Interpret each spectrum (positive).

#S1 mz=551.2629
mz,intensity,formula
308.1403,100,
280.1422,62,
244.1299,31,C10H18N3O4+
281.1472,20,
309.1428,20,
230.1132,13,C9H16N3O4+
185.0716,12,C11H9N2O+
167.0632,10,
551.2603,7,C28H35N6O6+ (precursor)
215.1425,6,C15H19O+
229.1565,6,
211.1477,5,C16H19+
195.0575,4,
326.1555,4,
Interpretation: Ion C28H35N6O6+, likely [M+H]+ of C28H34N6O6; structure open. Elutes at 4.5 min.

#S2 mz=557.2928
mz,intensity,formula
360.1913,100,
295.1634,32,
361.1921,18,
229.1565,14,
245.1212,13,C9H17N4O4+
263.1351,13,C9H19N4O5+
557.2903,11,C29H41N4O7+ (precursor)
362.1916,11,
264.1383,8,C18H18NO+
248.0523,7,
307.0926,7,
163.9034,7,
171.1450,6,
230.1501,6,C10H20N3O3+
Interpretation: Ion C29H41N4O7+, likely [M+H]+ of C29H40N4O7; structure open. A better scan would help confirm this. Elutes at 4.6 min.

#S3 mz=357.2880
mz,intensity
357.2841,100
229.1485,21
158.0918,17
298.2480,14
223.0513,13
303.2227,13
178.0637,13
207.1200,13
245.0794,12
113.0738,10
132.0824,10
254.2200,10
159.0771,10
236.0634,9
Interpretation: Ion formula probably C18H37N4O3+. A better scan would help confirm this. Elutes at 4.6 min.

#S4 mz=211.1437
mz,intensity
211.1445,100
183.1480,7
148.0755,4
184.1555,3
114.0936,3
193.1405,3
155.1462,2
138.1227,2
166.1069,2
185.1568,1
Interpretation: [M+H]+ of C11H18N2O2; a weak lead is Cyclo(proline-leucine), CC(C)CC1NC(=O)C2CCCN2C1=O or something close to it. Elutes at 4.6 min.

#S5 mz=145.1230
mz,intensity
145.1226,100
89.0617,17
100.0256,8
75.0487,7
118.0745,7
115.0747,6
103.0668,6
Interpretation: Composition C8H17O2+; not identified further. A better scan would help confirm this. Elutes at 4.6 min.

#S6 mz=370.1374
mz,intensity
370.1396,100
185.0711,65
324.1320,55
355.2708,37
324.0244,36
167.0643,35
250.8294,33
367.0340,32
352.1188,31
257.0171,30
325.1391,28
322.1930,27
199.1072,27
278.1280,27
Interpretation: Losses from the precursor: CH2O2 to 324.1320. Elutes at 4.7 min.

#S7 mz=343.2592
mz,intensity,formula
343.2586,100,C18H35N2O4+ (precursor)
175.1076,92,C7H15N2O3+ loss of C11H20O
112.0762,39,C6H10NO+
325.2487,25,C18H33N2O3+ loss of H2O
129.1037,10,C6H13N2O+
113.0847,9,
172.9476,9,
213.1610,9,
283.2386,8,C16H31N2O2+ loss of C2H4O2
99.0808,8,C6H11O+
86.0742,7,
176.0445,7,
176.1061,7,C11H14NO+ loss of C7H21NO3
326.0164,7,
Interpretation: Ion formula probably C18H35N2O4+. A better scan would help confirm this. Elutes at 4.7 min.

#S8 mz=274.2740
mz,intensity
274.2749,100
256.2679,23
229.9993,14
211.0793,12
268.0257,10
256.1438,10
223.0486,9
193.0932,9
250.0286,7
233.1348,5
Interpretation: Ion formula probably C16H36NO2+. A better scan would help confirm this. Elutes at 4.7 min.

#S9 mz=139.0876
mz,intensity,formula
139.0846,100,C7H11N2O+ (precursor)
109.0765,25,C6H9N2+ loss of CH2O
111.0908,24,C6H11N2+ loss of CO
91.0477,20,
121.0689,12,
Interpretation: Ion C7H11N2O+, likely [M+H]+ of C7H10N2O; structure open. A better scan would help confirm this. Elutes at 4.8 min.
Candidates for C7H10N2O [M+H]+, with the chance of each: 3-ethyl-2-methylimidazole-4-carbaldehyde, CCn1c(C=O)cnc1C: 0.09; N-ethyl-N-pyrrol-1-ylformamide, CCN(C=O)n1cccc1: 0.03; something else: 0.88

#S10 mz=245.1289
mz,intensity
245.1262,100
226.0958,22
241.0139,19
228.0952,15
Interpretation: Ion formula probably C14H17N2O2+. A better scan would help confirm this. Elutes at 4.9 min.

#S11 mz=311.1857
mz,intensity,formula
311.1846,100,C17H27O5+ (precursor)
237.1131,82,C13H17O4+ loss of C4H10O
255.1239,68,C13H19O5+ loss of C4H8
209.1188,58,C12H17O3+ loss of C5H10O2
293.1720,42,C17H25O4+ loss of H2O
256.1279,15,
209.0921,14,
263.1353,10,
294.1797,9,
149.1034,9,
238.1206,8,
181.0454,7,
163.1117,7,C11H15O+ loss of C6H12O4
181.1375,7,
Interpretation: Ion formula probably C17H27O5+. A better scan would help confirm this. Elutes at 4.9 min.

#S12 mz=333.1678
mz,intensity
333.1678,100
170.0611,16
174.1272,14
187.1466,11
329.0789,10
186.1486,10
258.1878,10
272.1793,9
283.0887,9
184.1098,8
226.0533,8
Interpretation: Ion formula probably C17H26NaO5+. Another ion of the same compound would help confirm this. Elutes at 4.9 min.

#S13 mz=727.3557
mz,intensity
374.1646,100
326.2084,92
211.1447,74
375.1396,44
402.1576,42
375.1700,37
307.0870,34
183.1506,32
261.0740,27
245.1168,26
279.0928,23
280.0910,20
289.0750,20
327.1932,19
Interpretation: Unassigned. Elutes at 5.0 min.

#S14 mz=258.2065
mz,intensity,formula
132.1018,100,C6H14NO2+ loss of C8H14O
258.2088,64,C14H28NO3+ (precursor)
86.0967,21,C5H12N+ loss of C9H16O3
212.2017,20,C13H26NO+ loss of CH2O2
213.2051,12,
197.1289,12,
240.2002,9,
127.1060,8,
133.1013,6,C10H13+ loss of C4H15NO3
109.1056,5,
123.0413,5,
198.1221,5,
240.2710,5,
218.9933,5,
Interpretation: Ion C14H28NO3+, likely [M+H]+ of C14H27NO3; structure open. Likely class: Carboxylic acids and derivatives. A better scan would help confirm this. Elutes at 5.0 min.
Candidates for C14H27NO3 [M+H]+, with the chance of each: Leu-C8:0, CCCCCCCC(=O)NC(CC(C)C)C(=O)O: 0.06; 3-methyl-2-(octanoylamino)pentanoic acid, CCCCCCCC(=O)NC(C(=O)O)C(C)CC (in silico): 0.04; something else: 0.90

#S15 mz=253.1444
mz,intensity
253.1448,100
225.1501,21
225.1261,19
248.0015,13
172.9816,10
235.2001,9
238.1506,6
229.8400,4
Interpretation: Ion formula probably C14H21O4+. A better scan would help confirm this. Elutes at 5.0 min.

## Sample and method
Organism or sample type: Staphylococcus epidermidis
MS platform: maXis
Preparation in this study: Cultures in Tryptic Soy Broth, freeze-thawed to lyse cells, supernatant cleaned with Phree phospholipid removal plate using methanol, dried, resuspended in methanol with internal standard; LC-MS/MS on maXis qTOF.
Extract: methanol
Material: bacterial culture supernatant extract
Setting: healthy human skin isolate
Medium: Tryptic Soy Broth
Study: Staphylococcus healthy skin isolates
